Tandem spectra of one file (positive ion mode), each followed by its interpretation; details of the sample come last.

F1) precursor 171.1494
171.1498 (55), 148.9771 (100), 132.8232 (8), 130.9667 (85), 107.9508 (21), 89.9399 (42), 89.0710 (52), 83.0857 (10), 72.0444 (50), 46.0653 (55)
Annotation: Best ion formula, uncertain: C9H19N2O+. Some main peaks are unassigned, so the spectrum may be mixed. Retention time: 2.5 min. CE 30.

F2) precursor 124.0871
124.0870 (100, C6H10N3+ precursor), 118.0353 (9), 101.0247 (7), 100.0245 (10), 64.0571 (7), 42.0340 (36, C2H4N+ (loss of C4H6N2))
Annotation: Likely formula C6H9N3 ([M+H]+, ion C6H10N3+). Estimated probability 0.83. Retention time: 2.5 min. CE 30.
Candidates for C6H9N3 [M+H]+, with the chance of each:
0.14 3,3'-Iminobispropanenitrile, N#CCCNCCC#N
0.04 N-(2-iminopropylideneamino)propa-1,2-dien-1-amine, C=C=CNN=CC(C)=N
0.82 not listed

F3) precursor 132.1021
113.9639 (10), 87.0997 (3), 86.0965 (100, C5H12N+ (loss of CH2O2)), 72.9373 (6)
Annotation: [M+H]+ of C6H13NO2; a weak lead is Leucine, CC(C)CC(N)C(=O)O or something close to it. Class: Carboxylic acids and derivatives. Estimated probability 0.61. The spectrum may be mixed. Retention time: 2.5 min. CE 30.
Candidates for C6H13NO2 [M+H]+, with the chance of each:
0.61 Leucine, CC(C)CC(N)C(=O)O
0.07 Isoleucine, CCC(C)C(N)C(=O)O
0.32 not listed

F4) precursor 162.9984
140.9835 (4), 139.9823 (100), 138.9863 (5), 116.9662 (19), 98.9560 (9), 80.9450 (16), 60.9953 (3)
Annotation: Reads as inorganic or metal-containing ion. Estimated probability 0.80. Retention time: 2.5 min. CE 30.

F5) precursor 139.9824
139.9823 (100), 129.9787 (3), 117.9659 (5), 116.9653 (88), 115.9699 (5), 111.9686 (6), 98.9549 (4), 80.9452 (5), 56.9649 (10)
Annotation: Reads as inorganic or metal-containing ion. This scan alone may not settle the call. Estimated probability 0.78. Retention time: 2.6 min. CE 30.

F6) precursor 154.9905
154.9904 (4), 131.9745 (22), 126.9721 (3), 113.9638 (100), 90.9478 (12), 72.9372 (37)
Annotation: Reads as inorganic or metal-containing ion. Estimated probability 0.80. Retention time: 2.5 min. CE 30.

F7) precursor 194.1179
194.1179 (100, C11H16NO2+ precursor), 188.9258 (4), 170.9749 (4), 170.9146 (4), 136.0473 (4), 135.0443 (66, C8H7O2+ (loss of C3H9N)), 58.0652 (30, C3H8N+), 45.0334 (5, C2H5O+)
Annotation: [M]+ of C11H16NO2; best candidate, uncertain: (4-carboxyphenyl)methyl-trimethylazanium, C[N+](C)(C)Cc1ccc(C(=O)O)cc1. Estimated probability 0.56. Retention time: 2.5 min. CE 30.
Candidates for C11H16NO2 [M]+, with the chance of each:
0.56 (4-carboxyphenyl)methyl-trimethylazanium, C[N+](C)(C)Cc1ccc(C(=O)O)cc1
0.06 (3-carboxyphenyl)methyl-trimethylazanium, C[N+](C)(C)Cc1cccc(C(=O)O)c1
0.38 not listed

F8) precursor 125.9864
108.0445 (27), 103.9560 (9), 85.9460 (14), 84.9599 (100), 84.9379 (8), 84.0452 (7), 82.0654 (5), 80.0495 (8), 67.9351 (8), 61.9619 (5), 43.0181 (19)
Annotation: Reads as inorganic or metal-containing ion. Estimated probability 0.80. Retention time: 2.5 min. CE 30.

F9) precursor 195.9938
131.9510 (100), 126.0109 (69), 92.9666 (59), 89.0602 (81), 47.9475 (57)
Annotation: Reads as inorganic or metal-containing ion. This scan alone may not settle the call. Estimated probability 0.78. Retention time: 2.5 min. CE 30.

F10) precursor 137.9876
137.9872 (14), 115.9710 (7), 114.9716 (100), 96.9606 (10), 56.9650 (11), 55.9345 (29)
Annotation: Reads as inorganic or metal-containing ion. Estimated probability 0.80. Retention time: 2.5 min. CE 30.

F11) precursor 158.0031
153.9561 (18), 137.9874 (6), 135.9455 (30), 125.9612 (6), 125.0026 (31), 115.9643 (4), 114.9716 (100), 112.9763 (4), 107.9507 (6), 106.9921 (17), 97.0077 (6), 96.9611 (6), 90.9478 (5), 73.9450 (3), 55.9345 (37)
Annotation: Reads as inorganic or metal-containing ion. Estimated probability 0.80. Retention time: 2.5 min. CE 30.

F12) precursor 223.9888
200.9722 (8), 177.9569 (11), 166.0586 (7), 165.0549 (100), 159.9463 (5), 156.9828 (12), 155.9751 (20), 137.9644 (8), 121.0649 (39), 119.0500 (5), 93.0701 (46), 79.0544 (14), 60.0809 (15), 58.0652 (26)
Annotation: Unassigned. The spectrum may be mixed. Retention time: 2.6 min. CE 30.

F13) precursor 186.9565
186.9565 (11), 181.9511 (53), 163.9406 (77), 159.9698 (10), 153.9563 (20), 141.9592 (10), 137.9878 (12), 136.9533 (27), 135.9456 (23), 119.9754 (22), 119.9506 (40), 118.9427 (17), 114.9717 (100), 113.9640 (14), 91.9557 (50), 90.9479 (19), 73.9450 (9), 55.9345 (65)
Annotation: Reads as inorganic or metal-containing ion. Estimated probability 0.80. Retention time: 2.5 min. CE 30.

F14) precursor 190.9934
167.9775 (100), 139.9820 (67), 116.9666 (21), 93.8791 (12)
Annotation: Reads as inorganic or metal-containing ion. This scan alone may not settle the call. Estimated probability 0.78. Retention time: 2.5 min. CE 30.

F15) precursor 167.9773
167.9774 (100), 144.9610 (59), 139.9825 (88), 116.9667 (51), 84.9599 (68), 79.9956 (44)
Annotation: Reads as inorganic or metal-containing ion. Estimated probability 0.80. Retention time: 2.5 min. CE 30.

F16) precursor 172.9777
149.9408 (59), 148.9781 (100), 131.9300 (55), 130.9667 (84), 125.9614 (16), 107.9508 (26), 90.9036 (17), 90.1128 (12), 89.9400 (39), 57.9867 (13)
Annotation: Reads as inorganic or metal-containing ion. Estimated probability 0.80. The spectrum may be mixed. Retention time: 2.5 min. CE 30.

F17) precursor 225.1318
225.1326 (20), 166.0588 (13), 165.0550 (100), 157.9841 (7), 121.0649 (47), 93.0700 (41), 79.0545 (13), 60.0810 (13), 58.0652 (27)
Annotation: The ion is C12H18NO3+. What was isolated is the M+1 isotope of that ion. Estimated probability 0.98. Retention time: 2.5 min. CE 30.

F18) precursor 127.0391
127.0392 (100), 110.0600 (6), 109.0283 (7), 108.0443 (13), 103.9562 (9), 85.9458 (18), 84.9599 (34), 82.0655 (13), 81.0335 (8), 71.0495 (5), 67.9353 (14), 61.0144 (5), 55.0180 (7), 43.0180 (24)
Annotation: The ion is C6H7O3+. Retention time: 2.5 min. CE 30.

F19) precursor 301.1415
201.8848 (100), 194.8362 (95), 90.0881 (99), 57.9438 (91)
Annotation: The ion is C16H22NaO4+. This ion alone may not settle the call. Some main peaks are unassigned, so the spectrum may be mixed. Retention time: 2.5 min. CE 30.

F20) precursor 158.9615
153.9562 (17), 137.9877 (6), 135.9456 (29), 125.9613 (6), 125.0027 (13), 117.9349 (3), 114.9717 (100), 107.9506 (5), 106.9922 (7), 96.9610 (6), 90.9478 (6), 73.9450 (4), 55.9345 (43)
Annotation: Reads as inorganic or metal-containing ion. Estimated probability 0.80. Retention time: 2.5 min. CE 30.

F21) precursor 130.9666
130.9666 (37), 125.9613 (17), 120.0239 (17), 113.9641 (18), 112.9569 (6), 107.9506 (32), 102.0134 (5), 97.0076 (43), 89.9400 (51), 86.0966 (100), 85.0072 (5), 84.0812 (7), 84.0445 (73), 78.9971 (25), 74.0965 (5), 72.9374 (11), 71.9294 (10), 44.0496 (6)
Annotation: Not annotated. Retention time: 2.5 min. CE 30.

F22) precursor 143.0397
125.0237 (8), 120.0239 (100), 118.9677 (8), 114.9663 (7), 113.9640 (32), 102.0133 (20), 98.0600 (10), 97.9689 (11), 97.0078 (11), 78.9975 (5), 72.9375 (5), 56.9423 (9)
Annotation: No annotation. The spectrum may be mixed. Retention time: 2.5 min. CE 30.

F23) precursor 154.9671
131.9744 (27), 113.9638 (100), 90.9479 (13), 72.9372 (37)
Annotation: Reads as inorganic or metal-containing ion. Estimated probability 0.80. The spectrum may be mixed. Retention time: 2.5 min. CE 30.

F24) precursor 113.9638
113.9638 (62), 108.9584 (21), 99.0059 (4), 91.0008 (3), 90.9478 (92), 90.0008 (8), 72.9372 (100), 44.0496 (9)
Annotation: Probably not a sample metabolite as such: iron adduct ion, FeC2H4NO+. Estimated probability 0.97. Retention time: 2.5 min. CE 30.

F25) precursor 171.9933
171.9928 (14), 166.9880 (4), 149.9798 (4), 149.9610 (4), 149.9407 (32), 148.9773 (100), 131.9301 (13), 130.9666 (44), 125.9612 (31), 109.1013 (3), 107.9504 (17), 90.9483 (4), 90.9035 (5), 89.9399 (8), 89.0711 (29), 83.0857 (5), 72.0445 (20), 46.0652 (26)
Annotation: Reads as inorganic or metal-containing ion. Estimated probability 0.80. Retention time: 2.5 min. CE 30.

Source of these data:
Sample origin: Chryseobacterium timonianum
Instrument: Thermo Orbitrap Exploris 120
Run details: group: psychrophile; treatment: psychrophilic isolate inoculated, 6.5 C for 10 days; method: positive ion mode; material: sterilized milk culture; strain: isolate G5; chromatography: Reversed phase; ACQUITY UPLC HSS T3 (150 x 2.1mm,1.8um)
Data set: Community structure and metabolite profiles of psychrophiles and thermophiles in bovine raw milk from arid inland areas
